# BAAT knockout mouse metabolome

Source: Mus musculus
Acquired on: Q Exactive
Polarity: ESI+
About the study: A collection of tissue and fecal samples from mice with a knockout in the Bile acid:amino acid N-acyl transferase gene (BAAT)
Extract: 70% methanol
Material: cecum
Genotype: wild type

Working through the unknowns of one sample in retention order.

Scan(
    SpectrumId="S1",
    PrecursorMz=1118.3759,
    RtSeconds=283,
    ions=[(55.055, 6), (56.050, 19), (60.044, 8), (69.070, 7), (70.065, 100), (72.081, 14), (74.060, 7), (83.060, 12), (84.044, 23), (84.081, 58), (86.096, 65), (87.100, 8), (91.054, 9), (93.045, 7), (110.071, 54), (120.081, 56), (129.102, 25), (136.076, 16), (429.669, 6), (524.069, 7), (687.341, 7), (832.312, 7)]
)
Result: Fragments with one fitting formula: 136.076 C8H10NO+, 129.102 C6H13N2O+, 120.081 C8H10N+, 110.071 C5H8N3+, 93.045 C5H5N2+, 91.054 C7H7+, 86.096 C5H12N+, 84.081 C5H10N+, 84.044 C4H6NO+, 83.060 C4H7N2+, 74.060 C3H8NO+, 72.081 C4H10N+, 70.065 C4H8N+, 69.070 C5H9+, 60.044 C2H6NO+, 56.050 C3H6N+, 55.055 C4H7+. Often a marker: 136.076 (tyrosine immonium), 120.081 (phenylalanine immonium), 110.071 (histidine immonium); isomers are possible.

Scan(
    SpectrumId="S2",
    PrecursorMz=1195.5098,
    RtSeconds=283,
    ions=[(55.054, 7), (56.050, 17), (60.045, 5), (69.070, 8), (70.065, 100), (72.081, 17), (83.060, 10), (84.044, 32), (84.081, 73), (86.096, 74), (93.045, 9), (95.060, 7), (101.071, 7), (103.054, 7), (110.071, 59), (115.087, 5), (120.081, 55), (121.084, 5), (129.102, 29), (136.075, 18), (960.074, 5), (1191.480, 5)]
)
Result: Fragments with one fitting formula: 136.075 C8H10NO+, 129.102 C6H13N2O+, 120.081 C8H10N+, 110.071 C5H8N3+, 103.054 C8H7+, 101.071 C4H9N2O+, 95.060 C5H7N2+, 93.045 C5H5N2+, 86.096 C5H12N+, 84.081 C5H10N+, 84.044 C4H6NO+, 83.060 C4H7N2+, 72.081 C4H10N+, 70.065 C4H8N+, 69.070 C5H9+, 56.050 C3H6N+, 55.054 C4H7+. Often a marker: 136.075 (tyrosine immonium), 120.081 (phenylalanine immonium), 110.071 (histidine immonium); isomers are possible.

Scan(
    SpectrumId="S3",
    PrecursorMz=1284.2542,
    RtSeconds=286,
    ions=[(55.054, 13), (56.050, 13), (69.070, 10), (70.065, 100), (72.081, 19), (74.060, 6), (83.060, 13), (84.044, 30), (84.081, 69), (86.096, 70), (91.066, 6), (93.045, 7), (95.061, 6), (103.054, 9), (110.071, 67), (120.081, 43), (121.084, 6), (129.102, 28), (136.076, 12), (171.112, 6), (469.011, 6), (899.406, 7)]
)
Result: Fragments with one fitting formula: 136.076 C8H10NO+, 129.102 C6H13N2O+, 120.081 C8H10N+, 110.071 C5H8N3+, 103.054 C8H7+, 95.061 C5H7N2+, 93.045 C5H5N2+, 86.096 C5H12N+, 84.081 C5H10N+, 84.044 C4H6NO+, 83.060 C4H7N2+, 74.060 C3H8NO+, 72.081 C4H10N+, 70.065 C4H8N+, 69.070 C5H9+, 56.050 C3H6N+, 55.054 C4H7+. Often a marker: 120.081 (phenylalanine immonium), 110.071 (histidine immonium), 86.096 (leucine or isoleucine immonium); isomers are possible.

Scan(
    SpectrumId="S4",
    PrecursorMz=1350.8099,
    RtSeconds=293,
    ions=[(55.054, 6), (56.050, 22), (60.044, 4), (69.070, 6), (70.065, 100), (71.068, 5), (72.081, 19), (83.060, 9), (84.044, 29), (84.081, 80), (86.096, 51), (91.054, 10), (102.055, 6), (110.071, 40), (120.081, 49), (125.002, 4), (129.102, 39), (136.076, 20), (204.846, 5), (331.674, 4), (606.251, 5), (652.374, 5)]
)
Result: Fragments with one fitting formula: 136.076 C8H10NO+, 129.102 C6H13N2O+, 120.081 C8H10N+, 110.071 C5H8N3+, 102.055 C4H8NO2+, 91.054 C7H7+, 86.096 C5H12N+, 84.081 C5H10N+, 84.044 C4H6NO+, 83.060 C4H7N2+, 72.081 C4H10N+, 70.065 C4H8N+, 69.070 C5H9+, 56.050 C3H6N+, 55.054 C4H7+. Often a marker: 136.076 (tyrosine immonium), 120.081 (phenylalanine immonium), 110.071 (histidine immonium); isomers are possible.

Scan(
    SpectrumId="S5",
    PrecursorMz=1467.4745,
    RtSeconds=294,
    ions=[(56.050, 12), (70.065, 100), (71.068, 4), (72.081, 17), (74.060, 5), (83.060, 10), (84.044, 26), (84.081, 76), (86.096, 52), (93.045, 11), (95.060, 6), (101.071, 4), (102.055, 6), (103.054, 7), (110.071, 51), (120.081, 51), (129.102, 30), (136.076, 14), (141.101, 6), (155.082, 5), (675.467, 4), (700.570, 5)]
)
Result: Fragments with one fitting formula: 136.076 C8H10NO+, 129.102 C6H13N2O+, 120.081 C8H10N+, 110.071 C5H8N3+, 103.054 C8H7+, 102.055 C4H8NO2+, 95.060 C5H7N2+, 93.045 C5H5N2+, 86.096 C5H12N+, 84.081 C5H10N+, 84.044 C4H6NO+, 83.060 C4H7N2+, 72.081 C4H10N+, 70.065 C4H8N+, 56.050 C3H6N+. Often a marker: 120.081 (phenylalanine immonium), 110.071 (histidine immonium), 86.096 (leucine or isoleucine immonium); isomers are possible.

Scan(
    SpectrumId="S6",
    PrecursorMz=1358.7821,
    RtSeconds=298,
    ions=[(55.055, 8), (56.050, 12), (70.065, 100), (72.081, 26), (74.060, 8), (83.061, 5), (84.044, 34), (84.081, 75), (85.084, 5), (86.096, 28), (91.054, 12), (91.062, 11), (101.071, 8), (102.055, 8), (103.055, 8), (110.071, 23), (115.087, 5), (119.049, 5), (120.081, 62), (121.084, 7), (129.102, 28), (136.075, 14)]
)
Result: Fragments with one fitting formula: 136.075 C8H10NO+, 129.102 C6H13N2O+, 120.081 C8H10N+, 115.087 C5H11N2O+, 110.071 C5H8N3+, 103.055 C8H7+, 102.055 C4H8NO2+, 101.071 C4H9N2O+, 91.054 C7H7+, 86.096 C5H12N+, 84.081 C5H10N+, 84.044 C4H6NO+, 83.061 C4H7N2+, 74.060 C3H8NO+, 72.081 C4H10N+, 70.065 C4H8N+, 56.050 C3H6N+, 55.055 C4H7+. Often a marker: 120.081 (phenylalanine immonium), 110.071 (histidine immonium), 86.096 (leucine or isoleucine immonium); isomers are possible.

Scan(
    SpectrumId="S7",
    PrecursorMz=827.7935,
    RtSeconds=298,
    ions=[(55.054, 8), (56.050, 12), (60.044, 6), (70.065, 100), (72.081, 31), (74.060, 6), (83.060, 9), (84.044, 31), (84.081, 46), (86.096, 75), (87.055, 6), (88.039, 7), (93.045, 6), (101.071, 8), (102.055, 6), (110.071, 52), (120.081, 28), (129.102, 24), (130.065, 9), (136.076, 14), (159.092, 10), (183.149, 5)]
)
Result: Fragments with one fitting formula: 159.092 C10H11N2+, 136.076 C8H10NO+, 130.065 C9H8N+, 129.102 C6H13N2O+, 120.081 C8H10N+, 110.071 C5H8N3+, 102.055 C4H8NO2+, 101.071 C4H9N2O+, 93.045 C5H5N2+, 88.039 C3H6NO2+, 87.055 C3H7N2O+, 86.096 C5H12N+, 84.081 C5H10N+, 84.044 C4H6NO+, 83.060 C4H7N2+, 74.060 C3H8NO+, 72.081 C4H10N+, 70.065 C4H8N+, 60.044 C2H6NO+, 56.050 C3H6N+, 55.054 C4H7+. Often a marker: 120.081 (phenylalanine immonium), 110.071 (histidine immonium), 86.096 (leucine or isoleucine immonium); isomers are possible.

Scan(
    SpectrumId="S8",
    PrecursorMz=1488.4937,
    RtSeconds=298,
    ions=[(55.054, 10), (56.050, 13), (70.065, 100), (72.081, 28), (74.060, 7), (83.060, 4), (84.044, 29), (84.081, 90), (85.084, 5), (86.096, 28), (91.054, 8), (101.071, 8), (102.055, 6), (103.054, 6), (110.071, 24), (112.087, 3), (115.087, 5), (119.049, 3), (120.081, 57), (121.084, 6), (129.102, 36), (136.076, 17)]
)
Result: Fragments with one fitting formula: 136.076 C8H10NO+, 129.102 C6H13N2O+, 120.081 C8H10N+, 115.087 C5H11N2O+, 110.071 C5H8N3+, 103.054 C8H7+, 102.055 C4H8NO2+, 101.071 C4H9N2O+, 91.054 C7H7+, 86.096 C5H12N+, 84.081 C5H10N+, 84.044 C4H6NO+, 74.060 C3H8NO+, 72.081 C4H10N+, 70.065 C4H8N+, 56.050 C3H6N+, 55.054 C4H7+. Often a marker: 136.076 (tyrosine immonium), 120.081 (phenylalanine immonium), 110.071 (histidine immonium); isomers are possible.

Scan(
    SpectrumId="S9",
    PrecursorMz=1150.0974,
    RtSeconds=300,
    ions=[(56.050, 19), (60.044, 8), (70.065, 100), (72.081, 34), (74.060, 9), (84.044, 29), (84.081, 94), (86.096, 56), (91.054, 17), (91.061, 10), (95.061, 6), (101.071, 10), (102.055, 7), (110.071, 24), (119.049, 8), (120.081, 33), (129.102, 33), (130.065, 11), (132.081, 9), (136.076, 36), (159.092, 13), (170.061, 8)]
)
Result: Fragments with one fitting formula: 159.092 C10H11N2+, 136.076 C8H10NO+, 132.081 C9H10N+, 130.065 C9H8N+, 129.102 C6H13N2O+, 120.081 C8H10N+, 110.071 C5H8N3+, 102.055 C4H8NO2+, 101.071 C4H9N2O+, 95.061 C5H7N2+, 91.054 C7H7+, 86.096 C5H12N+, 84.081 C5H10N+, 84.044 C4H6NO+, 74.060 C3H8NO+, 72.081 C4H10N+, 70.065 C4H8N+, 60.044 C2H6NO+, 56.050 C3H6N+. Often a marker: 136.076 (tyrosine immonium), 120.081 (phenylalanine immonium), 110.071 (histidine immonium); isomers are possible.

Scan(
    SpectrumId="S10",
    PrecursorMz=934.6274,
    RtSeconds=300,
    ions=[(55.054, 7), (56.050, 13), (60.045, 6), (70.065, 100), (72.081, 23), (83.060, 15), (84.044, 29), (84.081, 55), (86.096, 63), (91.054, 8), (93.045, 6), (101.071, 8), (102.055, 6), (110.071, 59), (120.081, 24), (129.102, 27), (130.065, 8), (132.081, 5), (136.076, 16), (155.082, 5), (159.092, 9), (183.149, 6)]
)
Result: Fragments with one fitting formula: 159.092 C10H11N2+, 136.076 C8H10NO+, 132.081 C9H10N+, 130.065 C9H8N+, 129.102 C6H13N2O+, 120.081 C8H10N+, 110.071 C5H8N3+, 102.055 C4H8NO2+, 101.071 C4H9N2O+, 93.045 C5H5N2+, 91.054 C7H7+, 86.096 C5H12N+, 84.081 C5H10N+, 84.044 C4H6NO+, 83.060 C4H7N2+, 72.081 C4H10N+, 70.065 C4H8N+, 60.045 C2H6NO+, 56.050 C3H6N+, 55.054 C4H7+. Often a marker: 136.076 (tyrosine immonium), 120.081 (phenylalanine immonium), 110.071 (histidine immonium); isomers are possible.

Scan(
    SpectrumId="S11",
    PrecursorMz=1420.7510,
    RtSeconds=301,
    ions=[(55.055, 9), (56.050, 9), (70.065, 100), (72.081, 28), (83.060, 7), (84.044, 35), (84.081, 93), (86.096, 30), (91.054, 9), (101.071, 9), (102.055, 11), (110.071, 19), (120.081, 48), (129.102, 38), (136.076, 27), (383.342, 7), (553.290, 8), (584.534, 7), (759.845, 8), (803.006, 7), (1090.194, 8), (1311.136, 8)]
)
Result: Fragments with one fitting formula: 136.076 C8H10NO+, 129.102 C6H13N2O+, 120.081 C8H10N+, 110.071 C5H8N3+, 102.055 C4H8NO2+, 101.071 C4H9N2O+, 91.054 C7H7+, 86.096 C5H12N+, 84.081 C5H10N+, 84.044 C4H6NO+, 83.060 C4H7N2+, 72.081 C4H10N+, 70.065 C4H8N+, 56.050 C3H6N+, 55.055 C4H7+. Often a marker: 136.076 (tyrosine immonium), 120.081 (phenylalanine immonium), 110.071 (histidine immonium); isomers are possible.

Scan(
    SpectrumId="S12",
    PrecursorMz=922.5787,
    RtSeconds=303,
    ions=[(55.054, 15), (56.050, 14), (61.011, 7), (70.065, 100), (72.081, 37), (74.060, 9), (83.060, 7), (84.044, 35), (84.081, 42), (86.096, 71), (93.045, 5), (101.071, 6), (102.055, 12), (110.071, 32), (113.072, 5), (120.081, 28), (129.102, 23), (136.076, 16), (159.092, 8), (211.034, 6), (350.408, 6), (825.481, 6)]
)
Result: Fragments with one fitting formula: 159.092 C10H11N2+, 136.076 C8H10NO+, 129.102 C6H13N2O+, 120.081 C8H10N+, 110.071 C5H8N3+, 102.055 C4H8NO2+, 101.071 C4H9N2O+, 93.045 C5H5N2+, 86.096 C5H12N+, 84.081 C5H10N+, 84.044 C4H6NO+, 83.060 C4H7N2+, 74.060 C3H8NO+, 72.081 C4H10N+, 70.065 C4H8N+, 56.050 C3H6N+, 55.054 C4H7+. Often a marker: 136.076 (tyrosine immonium), 120.081 (phenylalanine immonium), 110.071 (histidine immonium); isomers are possible.

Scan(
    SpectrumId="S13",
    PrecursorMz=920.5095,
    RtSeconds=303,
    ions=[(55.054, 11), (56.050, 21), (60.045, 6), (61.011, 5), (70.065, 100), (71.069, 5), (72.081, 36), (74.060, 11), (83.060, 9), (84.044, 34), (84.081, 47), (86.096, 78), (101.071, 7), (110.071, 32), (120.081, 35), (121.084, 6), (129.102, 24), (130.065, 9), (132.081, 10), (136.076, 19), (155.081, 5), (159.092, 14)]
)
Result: Fragments with one fitting formula: 159.092 C10H11N2+, 155.081 C7H11N2O2+, 136.076 C8H10NO+, 132.081 C9H10N+, 130.065 C9H8N+, 129.102 C6H13N2O+, 120.081 C8H10N+, 110.071 C5H8N3+, 101.071 C4H9N2O+, 86.096 C5H12N+, 84.081 C5H10N+, 84.044 C4H6NO+, 83.060 C4H7N2+, 74.060 C3H8NO+, 72.081 C4H10N+, 70.065 C4H8N+, 60.045 C2H6NO+, 56.050 C3H6N+, 55.054 C4H7+. Often a marker: 136.076 (tyrosine immonium), 120.081 (phenylalanine immonium), 110.071 (histidine immonium); isomers are possible.

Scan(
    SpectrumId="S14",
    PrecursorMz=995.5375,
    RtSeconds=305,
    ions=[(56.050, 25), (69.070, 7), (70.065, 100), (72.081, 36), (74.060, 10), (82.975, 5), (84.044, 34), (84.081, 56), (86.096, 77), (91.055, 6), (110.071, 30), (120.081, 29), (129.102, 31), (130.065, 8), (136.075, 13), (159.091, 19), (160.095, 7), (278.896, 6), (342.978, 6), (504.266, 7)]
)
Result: Fragments with one fitting formula: 159.091 C10H11N2+, 136.075 C8H10NO+, 130.065 C9H8N+, 129.102 C6H13N2O+, 120.081 C8H10N+, 110.071 C5H8N3+, 91.055 C7H7+, 86.096 C5H12N+, 84.081 C5H10N+, 84.044 C4H6NO+, 74.060 C3H8NO+, 72.081 C4H10N+, 70.065 C4H8N+, 69.070 C5H9+, 56.050 C3H6N+. Often a marker: 159.091 (tryptophan immonium), 120.081 (phenylalanine immonium), 110.071 (histidine immonium); isomers are possible.

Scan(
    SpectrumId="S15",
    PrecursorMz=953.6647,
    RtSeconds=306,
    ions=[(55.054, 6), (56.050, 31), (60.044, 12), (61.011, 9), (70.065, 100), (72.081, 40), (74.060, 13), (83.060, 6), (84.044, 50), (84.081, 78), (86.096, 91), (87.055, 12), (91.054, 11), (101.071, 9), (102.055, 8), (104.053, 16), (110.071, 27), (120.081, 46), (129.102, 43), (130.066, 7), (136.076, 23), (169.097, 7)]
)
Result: Fragments with one fitting formula: 169.097 C8H13N2O2+, 136.076 C8H10NO+, 130.066 C9H8N+, 129.102 C6H13N2O+, 120.081 C8H10N+, 110.071 C5H8N3+, 102.055 C4H8NO2+, 101.071 C4H9N2O+, 91.054 C7H7+, 87.055 C3H7N2O+, 86.096 C5H12N+, 84.081 C5H10N+, 84.044 C4H6NO+, 83.060 C4H7N2+, 74.060 C3H8NO+, 72.081 C4H10N+, 70.065 C4H8N+, 60.044 C2H6NO+, 56.050 C3H6N+, 55.054 C4H7+. Often a marker: 136.076 (tyrosine immonium), 120.081 (phenylalanine immonium), 110.071 (histidine immonium); isomers are possible.

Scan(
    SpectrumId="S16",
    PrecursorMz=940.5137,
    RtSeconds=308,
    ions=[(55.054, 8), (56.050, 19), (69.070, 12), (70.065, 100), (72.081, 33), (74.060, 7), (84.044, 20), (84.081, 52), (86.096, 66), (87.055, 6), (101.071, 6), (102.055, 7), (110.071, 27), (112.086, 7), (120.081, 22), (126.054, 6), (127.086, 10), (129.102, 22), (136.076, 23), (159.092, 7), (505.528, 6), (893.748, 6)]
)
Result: Fragments with one fitting formula: 159.092 C10H11N2+, 136.076 C8H10NO+, 129.102 C6H13N2O+, 127.086 C6H11N2O+, 120.081 C8H10N+, 112.086 C5H10N3+, 110.071 C5H8N3+, 102.055 C4H8NO2+, 101.071 C4H9N2O+, 87.055 C3H7N2O+, 86.096 C5H12N+, 84.081 C5H10N+, 84.044 C4H6NO+, 74.060 C3H8NO+, 72.081 C4H10N+, 70.065 C4H8N+, 69.070 C5H9+, 56.050 C3H6N+, 55.054 C4H7+. Often a marker: 136.076 (tyrosine immonium), 120.081 (phenylalanine immonium), 110.071 (histidine immonium); isomers are possible.

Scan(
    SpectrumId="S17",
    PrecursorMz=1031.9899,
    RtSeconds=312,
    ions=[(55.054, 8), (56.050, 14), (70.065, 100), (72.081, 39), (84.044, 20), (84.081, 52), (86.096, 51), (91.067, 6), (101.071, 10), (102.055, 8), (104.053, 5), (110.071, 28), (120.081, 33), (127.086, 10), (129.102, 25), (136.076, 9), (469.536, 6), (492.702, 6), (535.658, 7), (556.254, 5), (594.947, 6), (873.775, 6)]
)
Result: Fragments with one fitting formula: 136.076 C8H10NO+, 129.102 C6H13N2O+, 127.086 C6H11N2O+, 120.081 C8H10N+, 110.071 C5H8N3+, 102.055 C4H8NO2+, 101.071 C4H9N2O+, 86.096 C5H12N+, 84.081 C5H10N+, 84.044 C4H6NO+, 72.081 C4H10N+, 70.065 C4H8N+, 56.050 C3H6N+, 55.054 C4H7+. Often a marker: 120.081 (phenylalanine immonium), 110.071 (histidine immonium), 86.096 (leucine or isoleucine immonium); isomers are possible.

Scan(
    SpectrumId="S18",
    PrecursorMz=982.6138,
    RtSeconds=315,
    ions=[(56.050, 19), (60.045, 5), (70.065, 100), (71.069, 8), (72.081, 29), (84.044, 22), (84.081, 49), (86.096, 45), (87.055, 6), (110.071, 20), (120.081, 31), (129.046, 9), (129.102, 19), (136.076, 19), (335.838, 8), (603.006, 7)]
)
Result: Fragments with one fitting formula: 136.076 C8H10NO+, 129.102 C6H13N2O+, 120.081 C8H10N+, 110.071 C5H8N3+, 87.055 C3H7N2O+, 86.096 C5H12N+, 84.081 C5H10N+, 84.044 C4H6NO+, 72.081 C4H10N+, 70.065 C4H8N+, 60.045 C2H6NO+, 56.050 C3H6N+. Often a marker: 136.076 (tyrosine immonium), 120.081 (phenylalanine immonium), 110.071 (histidine immonium); isomers are possible.
